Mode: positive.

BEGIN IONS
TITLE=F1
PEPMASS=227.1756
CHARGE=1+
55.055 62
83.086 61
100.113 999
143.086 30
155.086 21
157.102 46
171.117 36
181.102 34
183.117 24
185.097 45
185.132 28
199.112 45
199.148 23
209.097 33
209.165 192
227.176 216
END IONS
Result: Tentatively 1,8-diazacyclotetradecane-2,7-dione, O=C1CCCCC(=O)NCCCCCCN1 (C12H22N2O2, [M+H]+). RT 432 s.
Fragment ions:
  227.176: C12H23N2O2+ (precursor)
  209.165: C12H21N2O+ (loss of H2O)
  100.113: C6H14N+
  83.086: C6H11+
  55.055: C4H7+
Candidates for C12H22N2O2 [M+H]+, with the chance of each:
  1,8-diazacyclotetradecane-2,7-dione, O=C1CCCCC(=O)NCCCCCCN1, p=0.61
  something else, p=0.39

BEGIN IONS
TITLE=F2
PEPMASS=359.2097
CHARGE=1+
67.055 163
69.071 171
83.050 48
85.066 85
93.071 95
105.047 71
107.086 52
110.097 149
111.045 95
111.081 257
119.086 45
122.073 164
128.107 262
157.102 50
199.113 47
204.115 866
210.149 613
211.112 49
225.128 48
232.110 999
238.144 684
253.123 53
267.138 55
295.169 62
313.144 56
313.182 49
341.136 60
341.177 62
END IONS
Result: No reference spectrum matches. No formula scored well. Low-mass fragments fit 128.107 C7H14NO+, 111.081 C7H11O+, 111.045 C6H7O2+, 110.097 C7H12N+, 107.086 C8H11+, 93.071 C7H9+, 85.066 C5H9O+, 69.071 C5H9+, 67.055 C5H7+. RT 391 s.

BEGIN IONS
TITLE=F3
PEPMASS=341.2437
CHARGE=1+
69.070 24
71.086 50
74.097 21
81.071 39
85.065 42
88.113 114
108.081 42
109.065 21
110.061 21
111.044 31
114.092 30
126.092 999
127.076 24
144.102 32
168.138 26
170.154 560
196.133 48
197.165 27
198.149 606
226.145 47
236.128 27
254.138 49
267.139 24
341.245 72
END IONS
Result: Likely formula C18H32N2O4 ([M+H]+, ion C18H33N2O4+). RT 366 s.
Fragment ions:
  341.245: C18H33N2O4+ (precursor)
  226.145: C12H20NO3+
  198.149: C11H20NO2+
  196.133: C11H18NO2+
  170.154: C10H20NO+
  126.092: C7H12NO+
  108.081: C7H10N+
  88.113: C5H14N+
  85.065: C5H9O+
  71.086: C5H11+

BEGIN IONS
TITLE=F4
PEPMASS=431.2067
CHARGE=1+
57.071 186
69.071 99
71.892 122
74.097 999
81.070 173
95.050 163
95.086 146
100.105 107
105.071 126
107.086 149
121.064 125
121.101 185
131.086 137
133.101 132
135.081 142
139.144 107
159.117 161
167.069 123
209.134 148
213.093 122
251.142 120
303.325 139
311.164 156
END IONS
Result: Ion formula probably C24H31O7+. RT 435 s.

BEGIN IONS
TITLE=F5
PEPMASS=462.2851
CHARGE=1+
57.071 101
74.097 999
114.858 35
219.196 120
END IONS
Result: Ion formula probably C26H40NO6+. RT 448 s.
Fragment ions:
  219.196: C12H27O3+
  74.097: C4H12N+
  57.071: C4H9+

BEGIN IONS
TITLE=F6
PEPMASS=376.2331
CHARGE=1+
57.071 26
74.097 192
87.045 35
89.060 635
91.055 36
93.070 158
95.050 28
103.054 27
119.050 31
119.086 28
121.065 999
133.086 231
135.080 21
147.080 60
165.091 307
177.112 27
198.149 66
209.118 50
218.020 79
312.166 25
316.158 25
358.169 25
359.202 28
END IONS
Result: [M+NH4]+ of C18H30O7, probably OCCOCCOCCOCCOCCOCCOc1ccccc1. RT 351 s.
Fragment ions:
  198.149: C11H20NO2+
  165.091: C10H13O2+
  147.080: C10H11O+
  133.086: C6H13O3+
  121.065: C8H9O+
  93.070: C7H9+
  89.060: C4H9O2+
Candidates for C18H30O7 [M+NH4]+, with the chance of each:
  OCCOCCOCCOCCOCCOCCOc1ccccc1, p=0.76
  something else, p=0.24

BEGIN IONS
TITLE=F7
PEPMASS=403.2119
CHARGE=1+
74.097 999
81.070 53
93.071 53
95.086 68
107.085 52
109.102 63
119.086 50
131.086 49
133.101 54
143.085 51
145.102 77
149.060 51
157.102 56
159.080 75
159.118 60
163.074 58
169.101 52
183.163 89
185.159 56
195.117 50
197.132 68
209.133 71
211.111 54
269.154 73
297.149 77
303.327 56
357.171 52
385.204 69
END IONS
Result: Likely formula C23H30O6 ([M+H]+, ion C23H31O6+). Much of the strong signal is not assigned to this ion. RT 436 s.

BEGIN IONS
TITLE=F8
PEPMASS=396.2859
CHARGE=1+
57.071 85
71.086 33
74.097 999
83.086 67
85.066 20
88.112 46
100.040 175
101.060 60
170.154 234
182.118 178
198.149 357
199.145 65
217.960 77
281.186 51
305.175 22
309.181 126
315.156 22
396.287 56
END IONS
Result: Ion formula C21H38N3O4+; adduct and structure open. This scan alone may not settle the call. RT 376 s.
Fragment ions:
  396.287: C21H38N3O4+ (precursor)
  199.145: C10H19N2O2+
  198.149: C11H20NO2+
  182.118: C10H16NO2+
  170.154: C10H20NO+
  101.060: C5H9O2+
  100.040: C4H6NO2+
  88.112: C5H14N+
  83.086: C6H11+
  74.097: C4H12N+
  57.071: C4H9+

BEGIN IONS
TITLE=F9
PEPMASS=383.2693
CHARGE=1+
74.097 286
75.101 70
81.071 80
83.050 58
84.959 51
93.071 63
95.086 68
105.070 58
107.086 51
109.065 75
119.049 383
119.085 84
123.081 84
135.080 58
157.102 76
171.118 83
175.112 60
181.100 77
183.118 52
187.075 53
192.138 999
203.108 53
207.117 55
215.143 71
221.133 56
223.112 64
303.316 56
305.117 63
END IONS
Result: Ion formula C24H35N2O2+; adduct and structure open. This scan alone may not settle the call. RT 421 s.
Fragment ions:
  223.112: C16H15O+
  221.133: C17H17+
  215.143: C15H19O+
  207.117: C16H15+
  203.108: C13H15O2+
  192.138: C12H18NO+
  187.075: C12H11O2+
  183.118: C14H15+
  175.112: C12H15O+
  171.118: C13H15+
  157.102: C12H13+
  135.080: C9H11O+
  123.081: C8H11O+
  119.085: C9H11+
  119.049: C8H7O+
  109.065: C7H9O+
  107.086: C8H11+
  105.070: C8H9+
  95.086: C7H11+
  93.071: C7H9+
  83.050: C5H7O+
  81.071: C6H9+
  74.097: C4H12N+

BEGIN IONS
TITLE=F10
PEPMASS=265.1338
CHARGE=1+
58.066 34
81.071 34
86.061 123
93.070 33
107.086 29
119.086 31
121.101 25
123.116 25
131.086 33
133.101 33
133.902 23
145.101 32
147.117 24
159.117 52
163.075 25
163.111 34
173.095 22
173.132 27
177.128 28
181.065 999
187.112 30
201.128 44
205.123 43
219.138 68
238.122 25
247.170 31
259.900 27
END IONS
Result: Likely formula C17H16N2O ([M+H]+, ion C17H17N2O+). RT 460 s.
Fragment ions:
  181.065: C13H9O+ (loss of C4H8N2)
  86.061: C4H8NO+
Candidates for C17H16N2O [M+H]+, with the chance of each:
  N-(2-cyanopropan-2-yl)-4-phenylbenzamide, CC(C)(C#N)NC(=O)c1ccc(-c2ccccc2)cc1, p=0.18
  something else, p=0.82

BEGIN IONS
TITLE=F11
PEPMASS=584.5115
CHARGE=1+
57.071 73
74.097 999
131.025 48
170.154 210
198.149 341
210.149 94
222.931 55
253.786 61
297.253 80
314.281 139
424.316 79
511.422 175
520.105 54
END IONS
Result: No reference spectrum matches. No formula scored well. Low-mass fragments fit 170.154 C10H20NO+, 74.097 C4H12N+. RT 449 s.

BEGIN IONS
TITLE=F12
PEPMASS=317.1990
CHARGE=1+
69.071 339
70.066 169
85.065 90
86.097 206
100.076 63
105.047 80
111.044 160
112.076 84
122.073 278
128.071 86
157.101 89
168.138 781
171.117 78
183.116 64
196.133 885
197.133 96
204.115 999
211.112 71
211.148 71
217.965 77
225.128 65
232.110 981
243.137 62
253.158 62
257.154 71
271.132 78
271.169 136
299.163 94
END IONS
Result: Probably not a sample metabolite as such: calcium adduct ion, CaC13H31N3O3+. RT 414 s.

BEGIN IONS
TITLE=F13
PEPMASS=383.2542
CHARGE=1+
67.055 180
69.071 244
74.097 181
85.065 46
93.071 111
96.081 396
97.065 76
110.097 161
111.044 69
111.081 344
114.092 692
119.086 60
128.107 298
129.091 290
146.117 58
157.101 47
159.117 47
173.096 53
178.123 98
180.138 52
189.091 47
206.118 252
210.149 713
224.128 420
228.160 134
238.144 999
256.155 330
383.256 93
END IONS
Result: Ion formula probably C20H35N2O5+. RT 345 s.
Fragment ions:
  383.256: C20H35N2O5+ (precursor)
  256.155: C13H22NO4+
  238.144: C13H20NO3+
  228.160: C12H22NO3+
  224.128: C12H18NO3+
  210.149: C12H20NO2+
  206.118: C12H16NO2+
  189.091: C12H13O2+
  180.138: C11H18NO+
  178.123: C11H16NO+
  173.096: C12H13O+
  159.117: C12H15+
  157.101: C12H13+
  146.117: C7H16NO2+
  129.091: C7H13O2+
  128.107: C7H14NO+
  119.086: C9H11+
  114.092: C6H12NO+
  111.081: C7H11O+
  111.044: C6H7O2+
  110.097: C7H12N+
  97.065: C6H9O+
  96.081: C6H10N+
  93.071: C7H9+
  85.065: C5H9O+
  74.097: C4H12N+
  69.071: C5H9+
  67.055: C5H7+

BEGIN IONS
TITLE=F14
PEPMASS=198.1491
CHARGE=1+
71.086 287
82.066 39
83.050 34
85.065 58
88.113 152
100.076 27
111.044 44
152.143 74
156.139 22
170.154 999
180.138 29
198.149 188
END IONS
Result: Tentatively 6-oxo-6-(pentylamino)hexanoic acid, CCCCCNC(=O)CCCCC(=O)O or a related isomer (C11H21NO3, [M+H-H2O]+). RT 449 s.
Fragment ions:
  198.149: C11H20NO2+ (precursor)
  170.154: C10H20NO+ (loss of CO)
  152.143: C10H18N+ (loss of CH2O2)
  111.044: C6H7O2+ (loss of C5H13N)
  88.113: C5H14N+
  85.065: C5H9O+
  71.086: C5H11+
Candidates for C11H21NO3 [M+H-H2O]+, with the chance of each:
  6-oxo-6-(pentylamino)hexanoic acid, CCCCCNC(=O)CCCCC(=O)O, p=0.24
  6-(2-methylbutylamino)-6-oxohexanoic acid, CCC(C)CNC(=O)CCCCC(=O)O, p=0.16
  6-(3-methylbutylamino)-6-oxohexanoic acid, CC(C)CCNC(=O)CCCCC(=O)O, p=0.05
  something else, p=0.55

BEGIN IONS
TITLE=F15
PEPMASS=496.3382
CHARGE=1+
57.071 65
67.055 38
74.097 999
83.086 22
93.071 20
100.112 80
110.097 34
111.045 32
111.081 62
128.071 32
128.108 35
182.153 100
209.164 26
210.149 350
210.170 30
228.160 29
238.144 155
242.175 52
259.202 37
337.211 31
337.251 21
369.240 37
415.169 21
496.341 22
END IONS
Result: Ion formula probably C26H46N3O6+. Another ion of the same compound would help confirm this. RT 357 s.
Fragment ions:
  496.341: C26H46N3O6+ (precursor)
  238.144: C13H20NO3+
  210.149: C12H20NO2+
  111.081: C7H11O+
  100.112: C6H14N+
  74.097: C4H12N+
  57.071: C4H9+

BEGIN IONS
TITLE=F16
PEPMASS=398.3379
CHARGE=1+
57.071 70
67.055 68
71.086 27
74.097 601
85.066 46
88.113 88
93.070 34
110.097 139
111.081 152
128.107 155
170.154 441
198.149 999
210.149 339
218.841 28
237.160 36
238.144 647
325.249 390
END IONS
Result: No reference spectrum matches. Candidate ion formulas, none certain: C22H44N3O3+, score 0.48. Low-mass fragments fit 170.154 C10H20NO+, 128.107 C7H14NO+, 111.081 C7H11O+, 110.097 C7H12N+, 88.113 C5H14N+, 74.097 C4H12N+, 67.055 C5H7+, 57.071 C4H9+. RT 391 s.

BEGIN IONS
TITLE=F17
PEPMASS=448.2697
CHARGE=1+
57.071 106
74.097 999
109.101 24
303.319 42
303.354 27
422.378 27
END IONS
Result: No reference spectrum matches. Candidate ion formulas, none certain: C25H38NO6+, score 0.38. Low-mass fragments fit 74.097 C4H12N+. RT 438 s.

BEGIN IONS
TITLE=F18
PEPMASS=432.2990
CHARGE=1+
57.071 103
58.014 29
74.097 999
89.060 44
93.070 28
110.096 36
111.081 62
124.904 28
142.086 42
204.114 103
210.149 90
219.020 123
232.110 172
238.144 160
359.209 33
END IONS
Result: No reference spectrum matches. No formula scored well. Low-mass fragments fit 111.081 C7H11O+, 74.097 C4H12N+, 57.071 C4H9+. RT 391 s.

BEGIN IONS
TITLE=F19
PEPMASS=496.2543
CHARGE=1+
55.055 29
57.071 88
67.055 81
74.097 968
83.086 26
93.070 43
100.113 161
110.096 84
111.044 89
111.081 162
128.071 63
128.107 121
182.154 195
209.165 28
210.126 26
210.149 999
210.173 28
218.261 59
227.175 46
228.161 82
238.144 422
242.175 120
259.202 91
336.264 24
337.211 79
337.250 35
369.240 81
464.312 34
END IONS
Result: Ion formula probably C25H38NO9+. RT 356 s.
Fragment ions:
  238.144: C13H20NO3+
  228.161: C12H22NO3+
  210.149: C12H20NO2+
  182.154: C11H20NO+
  128.107: C7H14NO+
  128.071: C6H10NO2+
  111.081: C7H11O+
  111.044: C6H7O2+
  110.096: C7H12N+
  100.113: C6H14N+
  93.070: C7H9+
  74.097: C4H12N+
  67.055: C5H7+
  57.071: C4H9+

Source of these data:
Source given for the study: environmental samples
Acquired on: Q Exactive HF
Preparation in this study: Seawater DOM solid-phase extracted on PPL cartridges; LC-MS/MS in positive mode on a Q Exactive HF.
Setting: incubation experiment E3
Method: LC-MS/MS positive mode, Q Exactive HF
Extract: PPL solid-phase extraction
Material: seawater dissolved organic matter
Data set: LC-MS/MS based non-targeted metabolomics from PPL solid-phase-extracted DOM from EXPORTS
Tags: DOM, LC-MS/MS
